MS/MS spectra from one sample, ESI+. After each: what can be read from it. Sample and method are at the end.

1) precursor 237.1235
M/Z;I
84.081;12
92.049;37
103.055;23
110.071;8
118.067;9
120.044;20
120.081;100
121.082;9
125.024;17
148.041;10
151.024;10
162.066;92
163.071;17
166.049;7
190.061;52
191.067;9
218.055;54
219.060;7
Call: The ion is C12H17N2O3+. A better scan would help confirm this. RT 0.6 min.

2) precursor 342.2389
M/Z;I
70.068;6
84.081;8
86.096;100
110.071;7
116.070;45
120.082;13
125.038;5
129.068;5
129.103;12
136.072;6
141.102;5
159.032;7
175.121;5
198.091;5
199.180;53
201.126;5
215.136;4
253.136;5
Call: [M+H]+ of C17H31N3O4; a weak lead is Ile-Ile-Pro, CCC(C)C(N)C(=O)NC(C(=O)N1CCCC1C(=O)O)C(C)CC or something close to it. Estimated probability 0.52. RT 2.6 min.
Ranked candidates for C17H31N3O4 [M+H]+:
24% Ile-Ile-Pro, CCC(C)C(N)C(=O)NC(C(=O)N1CCCC1C(=O)O)C(C)CC
8% Ile-Leu-Pro, CCC(C)C(N)C(=O)NC(CC(C)C)C(=O)N1CCCC1C(=O)O
5% Leu-Ile-Pro, CCC(C)C(NC(=O)C(N)CC(C)C)C(=O)N1CCCC1C(=O)O
5% Leu-Leu-Pro, CC(C)CC(N)C(=O)NC(CC(C)C)C(=O)N1CCCC1C(=O)O
58% other
Assigned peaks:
m/z 84.081 C5H10N+
m/z 86.096 C5H12N+
m/z 110.071 C5H8N3+
m/z 116.070 C5H10NO2+
m/z 129.103 C6H13N2O+
m/z 136.072 C3H10N3O3+
m/z 141.102 C7H13N2O+
m/z 199.180 C11H23N2O+

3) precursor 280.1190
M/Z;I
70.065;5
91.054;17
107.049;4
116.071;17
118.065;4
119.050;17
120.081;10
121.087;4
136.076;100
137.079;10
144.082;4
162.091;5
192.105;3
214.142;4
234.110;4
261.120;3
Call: C14H18NO5+; most likely C14H17NO5 as [M+H]+. No structure assigned. Class: Carboxylic acids and derivatives. Estimated probability 0.75. RT 0.6 min.
Ranked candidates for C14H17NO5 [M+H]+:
4% CC(=O)CCC(=O)NC(Cc1ccc(O)cc1)C(=O)O (in silico)
4% CC(C)C(=O)C(=O)NC(Cc1ccc(O)cc1)C(=O)O (in silico)
3% CCCC(=O)C(=O)NC(Cc1ccc(O)cc1)C(=O)O (in silico)
89% other
Assigned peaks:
m/z 70.065 C4H8N+
m/z 91.054 C7H7+
m/z 107.049 C7H7O+
m/z 116.071 C5H10NO2+
m/z 119.050 C8H7O+
m/z 120.081 C8H10N+
m/z 136.076 C8H10NO+
m/z 162.091 C10H12NO+

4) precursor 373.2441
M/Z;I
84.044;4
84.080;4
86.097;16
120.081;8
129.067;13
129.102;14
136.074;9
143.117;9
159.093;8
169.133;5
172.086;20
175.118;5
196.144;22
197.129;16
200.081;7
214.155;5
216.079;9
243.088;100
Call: Low-mass fragments fit 129.102 C6H13N2O+, 120.081 C8H10N+, 86.097 C5H12N+. Often a marker: 86.097 (leucine or isoleucine immonium); isomers are possible. RT 2.8 min.

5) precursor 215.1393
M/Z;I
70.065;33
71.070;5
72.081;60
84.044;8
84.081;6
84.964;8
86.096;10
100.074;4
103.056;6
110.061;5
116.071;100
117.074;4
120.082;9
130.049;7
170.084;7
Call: [M+H]+ of C10H18N2O3; probably Valylproline, CC(C)C(N)C(=O)N1CCCC1C(=O)O or a near isomer. Class: Carboxylic acids and derivatives. Estimated probability 0.74. RT 0.5 min.
Ranked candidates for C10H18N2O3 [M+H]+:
74% Valylproline, CC(C)C(N)C(=O)N1CCCC1C(=O)O
26% other
Assigned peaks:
m/z 70.065 C4H8N+
m/z 72.081 C4H10N+
m/z 84.044 C4H6NO+
m/z 84.081 C5H10N+
m/z 86.096 C5H12N+
m/z 110.061 C6H8NO+
m/z 116.071 C5H10NO2+

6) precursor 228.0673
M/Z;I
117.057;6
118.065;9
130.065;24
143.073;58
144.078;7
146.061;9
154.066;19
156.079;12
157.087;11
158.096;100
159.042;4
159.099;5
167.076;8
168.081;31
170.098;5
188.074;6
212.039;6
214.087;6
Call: Mass differences fit C2H2O3 to 154.066. Low-mass fragments fit 130.065 C9H8N+, 118.065 C8H8N+. Often a marker: 130.065 (indole methylene); isomers are possible. RT 1.8 min.

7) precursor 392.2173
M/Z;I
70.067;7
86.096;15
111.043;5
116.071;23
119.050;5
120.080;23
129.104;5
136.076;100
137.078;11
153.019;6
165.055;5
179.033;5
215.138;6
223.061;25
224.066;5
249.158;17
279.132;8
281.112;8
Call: [M+H]+ of C20H29N3O5; a weak lead is Ile-Tyr-Pro, CCC(C)C(N)C(=O)NC(Cc1ccc(O)cc1)C(=O)N1CCCC1C(=O)O or something close to it. Class: Carboxylic acids and derivatives. Estimated probability 0.51. RT 2.4 min.
Ranked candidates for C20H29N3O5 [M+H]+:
6% Leu-Tyr-Pro, CC(C)CC(N)C(=O)NC(Cc1ccc(O)cc1)C(=O)N1CCCC1C(=O)O
4% Ile-Tyr-Pro, CCC(C)C(N)C(=O)NC(Cc1ccc(O)cc1)C(=O)N1CCCC1C(=O)O
90% other
Assigned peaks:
m/z 86.096 C5H12N+
m/z 116.071 C5H10NO2+
m/z 119.050 C8H7O+
m/z 120.080 C8H10N+
m/z 136.076 C8H10NO+
m/z 153.019 C7H5O4+
m/z 165.055 C9H9O3+
m/z 215.138 C10H19N2O3+
m/z 223.061 C11H11O5+

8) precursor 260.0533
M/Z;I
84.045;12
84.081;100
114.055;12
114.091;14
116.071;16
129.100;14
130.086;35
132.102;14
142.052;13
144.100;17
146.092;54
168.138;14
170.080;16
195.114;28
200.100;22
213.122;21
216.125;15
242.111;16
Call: Tentative composition C6H15NO8P+. The call may need more than this one scan. RT 0.3 min.

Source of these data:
Organism: Homo sapiens
Instrument: maXis
Preparation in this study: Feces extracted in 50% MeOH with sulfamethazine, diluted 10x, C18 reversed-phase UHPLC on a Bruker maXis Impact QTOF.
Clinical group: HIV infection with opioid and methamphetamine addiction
Method: C18 RP-UHPLC, Bruker maXis Impact
Extract: 50% methanol
Treatment: no buffer
Material: feces
Study: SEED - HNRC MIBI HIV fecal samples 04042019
